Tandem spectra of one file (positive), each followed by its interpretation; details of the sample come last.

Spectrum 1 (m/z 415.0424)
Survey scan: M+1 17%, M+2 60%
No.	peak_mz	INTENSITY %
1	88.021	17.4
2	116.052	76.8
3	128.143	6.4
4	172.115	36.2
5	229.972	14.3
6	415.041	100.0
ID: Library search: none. Candidate ion formulas, none certain: C15H20BrN4O3S+, score 0.08. Retention time: 1.7 min. CE 35.

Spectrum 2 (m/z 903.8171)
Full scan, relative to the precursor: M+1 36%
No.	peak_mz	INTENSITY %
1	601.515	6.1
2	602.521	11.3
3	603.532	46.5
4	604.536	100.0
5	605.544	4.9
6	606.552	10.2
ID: Ion formula C57H108NO6+; adduct and structure open. The selected precursor is its M+1 isotope peak. Retention time: 1.8 min. CE 35.

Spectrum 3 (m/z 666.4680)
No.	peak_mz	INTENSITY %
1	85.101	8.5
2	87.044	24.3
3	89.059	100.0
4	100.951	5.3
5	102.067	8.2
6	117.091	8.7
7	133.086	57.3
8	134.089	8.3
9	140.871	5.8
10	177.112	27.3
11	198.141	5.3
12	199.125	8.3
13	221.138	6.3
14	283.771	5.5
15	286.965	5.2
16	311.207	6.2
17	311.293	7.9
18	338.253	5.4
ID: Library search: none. No formula scored well. Retention time: 2.0 min. CE 35.

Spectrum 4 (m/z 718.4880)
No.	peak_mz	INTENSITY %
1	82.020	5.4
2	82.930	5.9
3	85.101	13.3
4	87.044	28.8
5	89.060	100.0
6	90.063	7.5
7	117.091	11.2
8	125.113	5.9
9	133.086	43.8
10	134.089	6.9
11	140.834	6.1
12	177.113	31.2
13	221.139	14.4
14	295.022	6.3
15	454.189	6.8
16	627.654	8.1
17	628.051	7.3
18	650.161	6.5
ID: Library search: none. No formula scored well. Retention time: 2.0 min. CE 35.

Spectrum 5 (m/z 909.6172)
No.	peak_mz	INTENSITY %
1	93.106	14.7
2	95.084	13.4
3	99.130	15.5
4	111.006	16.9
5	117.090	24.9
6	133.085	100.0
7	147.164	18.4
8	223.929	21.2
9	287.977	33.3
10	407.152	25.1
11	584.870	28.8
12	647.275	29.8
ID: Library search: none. No formula scored well. Retention time: 2.0 min. CE 35.

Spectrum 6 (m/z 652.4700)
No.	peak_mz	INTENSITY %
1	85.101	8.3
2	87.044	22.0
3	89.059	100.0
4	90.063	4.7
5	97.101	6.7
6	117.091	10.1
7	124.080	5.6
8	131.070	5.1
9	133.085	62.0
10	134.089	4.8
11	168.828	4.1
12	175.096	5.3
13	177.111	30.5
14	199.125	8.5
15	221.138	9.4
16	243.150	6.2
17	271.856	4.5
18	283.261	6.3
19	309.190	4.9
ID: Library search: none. No formula scored well. The spectrum may be mixed. Retention time: 2.0 min. CE 35.

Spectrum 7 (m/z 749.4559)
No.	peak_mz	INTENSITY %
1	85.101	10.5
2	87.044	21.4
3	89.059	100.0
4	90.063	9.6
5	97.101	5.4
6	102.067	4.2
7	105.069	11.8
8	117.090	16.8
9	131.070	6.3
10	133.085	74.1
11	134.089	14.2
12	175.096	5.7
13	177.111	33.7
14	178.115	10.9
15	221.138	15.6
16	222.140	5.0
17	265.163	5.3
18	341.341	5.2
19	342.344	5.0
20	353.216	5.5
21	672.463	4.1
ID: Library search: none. Candidate ion formulas, none certain: C40H65N2O11+, score 0.17. Retention time: 2.0 min. CE 35.

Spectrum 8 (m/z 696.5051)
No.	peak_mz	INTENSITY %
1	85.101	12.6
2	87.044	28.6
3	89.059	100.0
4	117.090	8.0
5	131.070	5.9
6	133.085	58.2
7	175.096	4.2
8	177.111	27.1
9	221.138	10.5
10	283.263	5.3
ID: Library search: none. No formula scored well. Retention time: 2.0 min. CE 35.

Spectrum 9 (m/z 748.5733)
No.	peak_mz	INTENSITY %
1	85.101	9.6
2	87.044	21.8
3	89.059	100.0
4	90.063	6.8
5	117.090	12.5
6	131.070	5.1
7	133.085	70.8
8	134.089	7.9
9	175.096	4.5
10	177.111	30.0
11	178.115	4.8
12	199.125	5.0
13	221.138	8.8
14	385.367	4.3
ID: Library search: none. No formula scored well. Retention time: 2.0 min. CE 35.

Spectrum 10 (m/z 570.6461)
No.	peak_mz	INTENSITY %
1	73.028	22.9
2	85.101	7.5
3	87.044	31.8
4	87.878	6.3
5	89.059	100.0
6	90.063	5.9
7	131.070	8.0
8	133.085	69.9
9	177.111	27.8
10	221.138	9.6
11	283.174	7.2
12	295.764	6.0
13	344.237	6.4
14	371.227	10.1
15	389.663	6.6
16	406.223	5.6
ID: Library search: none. No formula scored well. The spectrum may be mixed. Retention time: 2.5 min. CE 35.

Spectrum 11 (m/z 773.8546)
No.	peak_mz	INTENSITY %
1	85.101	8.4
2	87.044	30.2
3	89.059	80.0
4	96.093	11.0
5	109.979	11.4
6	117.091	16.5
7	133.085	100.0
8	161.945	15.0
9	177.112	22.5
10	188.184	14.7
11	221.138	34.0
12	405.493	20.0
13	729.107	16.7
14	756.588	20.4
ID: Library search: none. No formula scored well. The spectrum may be mixed. Retention time: 2.5 min. CE 35.

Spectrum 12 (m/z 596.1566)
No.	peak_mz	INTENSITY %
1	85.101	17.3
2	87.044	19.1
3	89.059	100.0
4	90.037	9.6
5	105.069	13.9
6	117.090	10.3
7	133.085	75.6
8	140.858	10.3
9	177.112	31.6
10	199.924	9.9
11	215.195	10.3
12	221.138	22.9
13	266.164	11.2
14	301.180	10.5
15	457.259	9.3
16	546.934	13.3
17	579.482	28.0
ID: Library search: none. No formula scored well. Retention time: 2.5 min. CE 35.

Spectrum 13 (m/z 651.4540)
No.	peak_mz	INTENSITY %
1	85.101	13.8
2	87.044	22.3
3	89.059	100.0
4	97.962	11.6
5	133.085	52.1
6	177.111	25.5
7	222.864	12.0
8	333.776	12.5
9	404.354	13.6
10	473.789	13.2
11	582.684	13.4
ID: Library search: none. No formula scored well. The spectrum may be mixed. Retention time: 2.6 min. CE 35.

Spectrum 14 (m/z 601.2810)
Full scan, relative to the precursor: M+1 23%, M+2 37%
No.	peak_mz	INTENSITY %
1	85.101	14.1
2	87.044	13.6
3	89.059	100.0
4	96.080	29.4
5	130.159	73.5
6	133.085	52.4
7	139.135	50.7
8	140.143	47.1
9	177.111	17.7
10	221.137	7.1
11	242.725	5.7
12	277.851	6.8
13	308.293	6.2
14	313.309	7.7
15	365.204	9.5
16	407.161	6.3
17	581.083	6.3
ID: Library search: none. No formula scored well. Retention time: 2.7 min. CE 35.

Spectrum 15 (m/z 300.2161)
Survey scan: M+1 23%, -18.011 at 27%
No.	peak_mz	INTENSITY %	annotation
1	59.060	45.0
2	61.923	13.4
3	67.054	19.1	C5H7+
4	74.921	15.9
5	76.039	51.7	C2H6NO2+
6	89.059	100.0
7	95.085	13.4	C7H11+
8	133.085	52.1
9	133.828	13.5
10	162.966	13.0
11	207.174	17.8	C14H23O+
12	207.262	12.8
13	283.174	27.0
ID: Tentative composition C16H30NO4+. Retention time: 2.7 min. CE 35.

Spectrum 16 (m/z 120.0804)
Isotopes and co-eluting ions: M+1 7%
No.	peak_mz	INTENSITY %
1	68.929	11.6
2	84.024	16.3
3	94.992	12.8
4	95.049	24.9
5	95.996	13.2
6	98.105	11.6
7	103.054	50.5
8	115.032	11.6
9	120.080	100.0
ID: Ion formula C8H10N+; adduct and structure open. Possibly formed in the source. Retention time: 2.8 min. CE 35.

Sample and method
Sample origin: Homo sapiens
Acquired on: Obitrap ID-X Tribrid
Clinical group: deceased body donor
Decomposition stage: Fresh
Time: 2-10 days (fresh, pre-placement)
Method: HILIC, positive ESI, metabolomics
Material: tibial bone
Dataset: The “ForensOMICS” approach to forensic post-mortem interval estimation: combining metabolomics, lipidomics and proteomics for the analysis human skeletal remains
